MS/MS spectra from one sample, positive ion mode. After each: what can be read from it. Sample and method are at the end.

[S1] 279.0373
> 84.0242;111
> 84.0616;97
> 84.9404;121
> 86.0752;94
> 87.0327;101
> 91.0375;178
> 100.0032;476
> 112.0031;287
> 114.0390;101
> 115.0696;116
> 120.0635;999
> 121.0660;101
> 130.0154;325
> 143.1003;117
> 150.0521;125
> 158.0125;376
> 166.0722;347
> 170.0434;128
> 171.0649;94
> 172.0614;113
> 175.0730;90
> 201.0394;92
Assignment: Low-mass fragments fit 112.0031 C4H2NO3+, 100.0032 C3H2NO3+. Formula: undetermined. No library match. Eluted at 129 s.

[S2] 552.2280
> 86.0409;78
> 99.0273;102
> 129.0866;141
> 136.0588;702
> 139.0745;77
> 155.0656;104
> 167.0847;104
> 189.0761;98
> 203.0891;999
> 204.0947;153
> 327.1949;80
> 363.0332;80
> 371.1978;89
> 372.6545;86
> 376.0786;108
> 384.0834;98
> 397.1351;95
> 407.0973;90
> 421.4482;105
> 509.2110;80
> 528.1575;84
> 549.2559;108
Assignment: C24H34N5O10+; most likely C24H33N5O10 as [M+H]+. No structure assigned. Class: Polypeptides. A better scan would help confirm this. Estimated probability 0.85. Eluted at 130 s.
Peaks:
  407.0973 C19H19O10+
  397.1351 C16H21N4O8+
  376.0786 C16H14N3O8+
  371.1978 C21H27N2O4+
  327.1949 C21H27O3+
  167.0847 C13H11+
  155.0656 C3H11N2O5+
  139.0745 C8H11O2+
Chance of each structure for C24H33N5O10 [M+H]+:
  0.44 CC(NC(=O)C(N)CC(=O)O)C(=O)NC(Cc1ccc(O)cc1)C(=O)N1CCCC1C(=O)NC(CO)C(=O)O
  0.56 not listed

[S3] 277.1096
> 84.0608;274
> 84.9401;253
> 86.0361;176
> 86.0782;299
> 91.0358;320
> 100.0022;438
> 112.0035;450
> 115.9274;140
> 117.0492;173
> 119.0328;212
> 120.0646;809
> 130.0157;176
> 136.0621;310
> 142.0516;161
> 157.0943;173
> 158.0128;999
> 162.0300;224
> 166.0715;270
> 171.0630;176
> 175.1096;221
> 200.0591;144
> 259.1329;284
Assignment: Low-mass fragments fit 120.0646 C4H10NO3+. Formula: undetermined. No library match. Eluted at 130 s.

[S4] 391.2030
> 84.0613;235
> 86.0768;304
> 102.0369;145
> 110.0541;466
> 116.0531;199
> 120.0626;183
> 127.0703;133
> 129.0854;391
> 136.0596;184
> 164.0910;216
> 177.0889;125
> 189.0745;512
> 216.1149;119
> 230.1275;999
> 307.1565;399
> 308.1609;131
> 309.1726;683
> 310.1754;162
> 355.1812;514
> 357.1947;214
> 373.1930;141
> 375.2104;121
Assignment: Precursor loses H2O to 373.1930, 2 H2O to 355.1812. Formula: undetermined. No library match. Eluted at 135 s.

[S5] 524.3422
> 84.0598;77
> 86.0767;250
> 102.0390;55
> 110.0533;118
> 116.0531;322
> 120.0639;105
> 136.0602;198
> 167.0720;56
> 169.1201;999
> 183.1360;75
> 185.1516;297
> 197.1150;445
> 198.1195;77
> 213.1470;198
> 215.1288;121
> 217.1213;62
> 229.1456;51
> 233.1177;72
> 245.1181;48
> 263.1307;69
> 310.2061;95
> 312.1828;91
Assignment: Tentatively CC(C)CC(NC(=O)C(N)C(C)C)C(=O)N1CCCC1C(=O)NC(C(=O)N1CCCC1C(=O)O)C(C)C or a related isomer (C26H45N5O6, [M+H]+). Class: Polypeptides. A better scan would help confirm this. Estimated probability 0.50. Eluted at 162 s.
Peaks:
  245.1181 C15H17O3+
  233.1177 C14H17O3+
  229.1456 C13H17N4+
  217.1213 C14H17O2+
  197.1150 C9H15N3O2+•
  136.0602 C4H10NO4+
Chance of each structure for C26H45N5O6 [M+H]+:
  0.36 CC(C)CC(NC(=O)C(N)C(C)C)C(=O)N1CCCC1C(=O)NC(C(=O)N1CCCC1C(=O)O)C(C)C
  0.04 CCC(C)C(NC(=O)C(N)C(C)C)C(=O)N1CCCC1C(=O)NC(C(=O)N1CCCC1C(=O)O)C(C)C (in silico)
  0.60 not listed

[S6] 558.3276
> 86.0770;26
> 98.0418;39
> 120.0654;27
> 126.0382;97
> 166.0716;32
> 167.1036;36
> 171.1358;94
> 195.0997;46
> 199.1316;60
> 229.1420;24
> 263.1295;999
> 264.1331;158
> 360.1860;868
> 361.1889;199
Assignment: Tentatively CC(C)C(N)C(=O)NC(C(=O)N1CCCC1C(=O)N1CCCC1C(=O)NC(Cc1ccccc1)C(=O)O)C(C)C or a related isomer (C29H43N5O6, [M+H]+). A better scan would help confirm this. Estimated probability 0.61. Eluted at 164 s.
Peaks:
  360.1860 C14H26N5O6+
  263.1295 C16H15N4+
Chance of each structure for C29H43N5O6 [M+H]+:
  0.61 CC(C)C(N)C(=O)NC(C(=O)N1CCCC1C(=O)N1CCCC1C(=O)NC(Cc1ccccc1)C(=O)O)C(C)C
  0.39 not listed

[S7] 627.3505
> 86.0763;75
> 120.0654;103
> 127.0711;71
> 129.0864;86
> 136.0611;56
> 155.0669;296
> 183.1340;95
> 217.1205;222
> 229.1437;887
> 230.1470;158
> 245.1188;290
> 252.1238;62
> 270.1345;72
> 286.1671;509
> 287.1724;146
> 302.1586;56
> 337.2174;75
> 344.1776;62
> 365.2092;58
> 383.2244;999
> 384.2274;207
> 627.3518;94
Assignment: C32H47N6O7+; most likely C32H46N6O7 as [M+H]+. No structure assigned. A better scan would help confirm this. Estimated probability 0.71. Eluted at 167 s.
Peaks:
  627.3518 C32H47N6O7+ precursor
  383.2244 C13H31N6O7+
  286.1671 C15H20N5O+
  245.1188 C18H15N+•
  217.1205 C10H13N6+
  120.0654 C4H10NO3+
Chance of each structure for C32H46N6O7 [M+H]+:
  0.28 Isoleucine, L-prolyl-phenylalanyl-prolylglycyl-prolyl-, CCC(C)C(NC(=O)C1CCCN1C(=O)CNC(=O)C1CCCN1C(=O)C(Cc1ccccc1)NC(=O)C1CCCN1)C(=O)O
  0.72 not listed

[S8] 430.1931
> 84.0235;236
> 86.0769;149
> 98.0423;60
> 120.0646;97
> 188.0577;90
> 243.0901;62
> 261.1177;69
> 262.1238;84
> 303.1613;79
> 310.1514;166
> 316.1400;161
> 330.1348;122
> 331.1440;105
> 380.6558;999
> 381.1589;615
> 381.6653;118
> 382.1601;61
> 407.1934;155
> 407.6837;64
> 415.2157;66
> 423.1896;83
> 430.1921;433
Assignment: Low-mass fragments fit 120.0646 C4H10NO3+. Formula: undetermined. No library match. Eluted at 177 s.

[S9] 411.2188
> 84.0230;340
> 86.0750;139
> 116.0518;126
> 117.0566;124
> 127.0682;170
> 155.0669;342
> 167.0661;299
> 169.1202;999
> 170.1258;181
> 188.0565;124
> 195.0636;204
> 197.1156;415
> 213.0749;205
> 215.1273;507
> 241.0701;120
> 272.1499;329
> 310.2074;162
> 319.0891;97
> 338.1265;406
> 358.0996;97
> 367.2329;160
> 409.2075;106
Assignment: Tentative composition C23H28FN4O2+. A better scan would help confirm this. Eluted at 177 s.

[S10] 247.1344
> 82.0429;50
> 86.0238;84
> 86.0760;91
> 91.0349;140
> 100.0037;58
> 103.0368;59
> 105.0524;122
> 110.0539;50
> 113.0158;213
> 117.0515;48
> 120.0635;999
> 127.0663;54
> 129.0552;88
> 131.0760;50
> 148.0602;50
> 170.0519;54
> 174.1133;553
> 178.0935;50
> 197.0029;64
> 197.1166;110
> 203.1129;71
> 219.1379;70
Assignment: Low-mass fragments fit 129.0552 C6H9O3+. Formula: undetermined. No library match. Eluted at 182 s.

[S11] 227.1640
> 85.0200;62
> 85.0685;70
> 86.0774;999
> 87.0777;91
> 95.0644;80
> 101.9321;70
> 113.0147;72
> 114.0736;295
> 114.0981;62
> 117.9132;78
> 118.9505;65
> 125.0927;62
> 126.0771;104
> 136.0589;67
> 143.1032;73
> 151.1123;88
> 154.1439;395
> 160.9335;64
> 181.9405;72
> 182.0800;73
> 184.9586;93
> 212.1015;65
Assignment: Tentative composition C13H23O3+. The call may need more than this one scan. Much of the strong signal is not assigned to this ion. Eluted at 191 s.

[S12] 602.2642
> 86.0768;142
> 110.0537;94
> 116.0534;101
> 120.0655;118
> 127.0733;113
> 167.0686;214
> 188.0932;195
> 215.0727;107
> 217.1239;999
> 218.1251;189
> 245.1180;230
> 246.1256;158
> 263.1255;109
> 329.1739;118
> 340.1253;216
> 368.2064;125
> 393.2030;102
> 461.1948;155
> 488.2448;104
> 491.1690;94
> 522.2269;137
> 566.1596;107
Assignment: C29H40N5O7S+; most likely C29H39N5O7S as [M+H]+. No structure assigned. A better scan would help confirm this. Estimated probability 0.85. Eluted at 191 s.
Peaks:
  522.2269 C25H36N3O7S+ loss of C4H4N2
  340.1253 C13H18N5O6+
  263.1255 C13H17N3O3+•
  245.1180 C15H17O3+
  188.0932 C9H10N5+
  167.0686 C7H9N3O2+•
  120.0655 C4H10NO3+
  116.0534 C5H10NS+
Chance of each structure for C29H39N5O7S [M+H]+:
  0.18 CSCCC(NC(=O)C1CCC(=O)N1)C(=O)N1CCCC1C(=O)NC(Cc1ccccc1)C(=O)N1CCCC1C(=O)O (in silico)
  0.82 not listed

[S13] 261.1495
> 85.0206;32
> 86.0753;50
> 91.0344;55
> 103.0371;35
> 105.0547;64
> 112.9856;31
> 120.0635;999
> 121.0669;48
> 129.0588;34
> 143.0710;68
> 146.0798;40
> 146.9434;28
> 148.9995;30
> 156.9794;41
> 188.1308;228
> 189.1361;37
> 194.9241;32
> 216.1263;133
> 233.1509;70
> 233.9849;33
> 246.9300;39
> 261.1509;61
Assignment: Low-mass fragments fit 143.0710 C7H11O3+, 105.0547 C4H9O3+. Formula: undetermined. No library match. Eluted at 197 s.

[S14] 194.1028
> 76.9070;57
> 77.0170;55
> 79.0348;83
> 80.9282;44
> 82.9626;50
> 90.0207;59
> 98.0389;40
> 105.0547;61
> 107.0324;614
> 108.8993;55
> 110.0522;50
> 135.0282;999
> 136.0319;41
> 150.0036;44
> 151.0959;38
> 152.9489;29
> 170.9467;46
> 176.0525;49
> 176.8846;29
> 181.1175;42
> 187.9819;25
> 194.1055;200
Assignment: Precursor loses C3H9N to 135.0282. Low-mass fragments fit 105.0547 C4H9O3+. Formula: undetermined. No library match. Eluted at 232 s.

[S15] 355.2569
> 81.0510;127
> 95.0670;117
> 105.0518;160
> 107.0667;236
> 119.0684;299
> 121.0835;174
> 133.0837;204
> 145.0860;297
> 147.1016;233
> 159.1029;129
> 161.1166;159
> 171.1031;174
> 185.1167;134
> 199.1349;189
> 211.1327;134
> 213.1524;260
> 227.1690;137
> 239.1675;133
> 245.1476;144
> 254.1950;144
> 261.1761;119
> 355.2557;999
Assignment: Low-mass fragments fit 145.0860 C7H13O3+. Formula: undetermined. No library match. Eluted at 280 s.

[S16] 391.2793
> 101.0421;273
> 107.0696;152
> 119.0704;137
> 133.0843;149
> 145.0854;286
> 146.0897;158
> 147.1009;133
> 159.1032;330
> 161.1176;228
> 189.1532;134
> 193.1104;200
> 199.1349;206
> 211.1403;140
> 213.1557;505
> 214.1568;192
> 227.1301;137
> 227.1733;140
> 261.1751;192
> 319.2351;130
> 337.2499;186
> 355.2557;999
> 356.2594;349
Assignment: Low-mass fragments fit 161.1176 C8H17O3+, 119.0704 C5H11O3+, 107.0696 C4H11O3+. Formula: undetermined. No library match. Eluted at 281 s.

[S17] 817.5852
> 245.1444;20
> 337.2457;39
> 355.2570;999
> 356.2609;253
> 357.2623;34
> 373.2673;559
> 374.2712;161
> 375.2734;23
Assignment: Tentative composition C48H81O10+. Another ion of the same compound would help confirm this. Much of the strong signal is not assigned to this ion. Eluted at 281 s.

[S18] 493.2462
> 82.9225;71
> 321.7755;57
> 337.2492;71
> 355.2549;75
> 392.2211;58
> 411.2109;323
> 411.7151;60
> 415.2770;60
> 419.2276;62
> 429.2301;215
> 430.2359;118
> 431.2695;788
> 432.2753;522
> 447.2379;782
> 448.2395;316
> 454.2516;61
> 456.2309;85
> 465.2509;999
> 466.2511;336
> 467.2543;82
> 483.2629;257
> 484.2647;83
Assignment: Tentative composition C27H33N4O5+. A better scan would help confirm this. Eluted at 289 s.

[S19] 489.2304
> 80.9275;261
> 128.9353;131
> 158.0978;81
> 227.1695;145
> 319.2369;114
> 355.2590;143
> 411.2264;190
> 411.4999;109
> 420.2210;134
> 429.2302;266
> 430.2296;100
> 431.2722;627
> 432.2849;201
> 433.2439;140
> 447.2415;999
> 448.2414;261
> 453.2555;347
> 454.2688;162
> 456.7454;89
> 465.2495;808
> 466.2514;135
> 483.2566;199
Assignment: Precursor loses HCl to 453.2555. Formula: undetermined. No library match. Eluted at 291 s.

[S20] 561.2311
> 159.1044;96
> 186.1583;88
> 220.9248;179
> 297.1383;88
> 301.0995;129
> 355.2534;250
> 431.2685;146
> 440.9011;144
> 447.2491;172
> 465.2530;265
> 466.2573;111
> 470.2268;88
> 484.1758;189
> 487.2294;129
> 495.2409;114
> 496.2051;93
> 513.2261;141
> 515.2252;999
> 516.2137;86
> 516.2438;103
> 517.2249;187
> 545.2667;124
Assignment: Precursor loses CH2O2 to 515.2252, CH4S to 513.2261, C2H2O3 to 487.2294. Formula: undetermined. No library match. Eluted at 292 s.

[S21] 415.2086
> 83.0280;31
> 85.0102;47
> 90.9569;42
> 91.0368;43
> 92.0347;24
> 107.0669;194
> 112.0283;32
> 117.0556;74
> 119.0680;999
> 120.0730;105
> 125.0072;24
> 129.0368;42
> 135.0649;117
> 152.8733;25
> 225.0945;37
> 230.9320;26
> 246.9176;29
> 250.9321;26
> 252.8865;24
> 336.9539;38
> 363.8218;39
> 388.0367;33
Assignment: Tentative composition C22H32NaO6+. A better scan would help confirm this. Eluted at 322 s.

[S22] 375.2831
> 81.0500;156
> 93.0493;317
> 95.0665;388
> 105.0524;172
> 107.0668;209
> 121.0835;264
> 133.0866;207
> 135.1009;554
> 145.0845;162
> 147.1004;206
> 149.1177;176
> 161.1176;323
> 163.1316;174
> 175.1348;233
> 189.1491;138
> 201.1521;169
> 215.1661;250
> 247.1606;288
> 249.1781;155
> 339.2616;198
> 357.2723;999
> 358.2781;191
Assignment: Precursor loses H2O to 357.2723, 2 H2O to 339.2616. Low-mass fragments fit 161.1176 C8H17O3+, 149.1177 C7H17O3+, 135.1009 C6H15O3+, 133.0866 C6H13O3+. Possible markers: 133.0866 (polyethylene glycol unit). Formula: undetermined. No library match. Eluted at 344 s.

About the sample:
Instrument: maXis
Strain: Fusobacterium periodonticum 1_A_54/D10
Run type: medium control
Medium: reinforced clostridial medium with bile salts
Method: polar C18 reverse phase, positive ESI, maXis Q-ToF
Time: 72 h anaerobic incubation
Extract: methanol
Study: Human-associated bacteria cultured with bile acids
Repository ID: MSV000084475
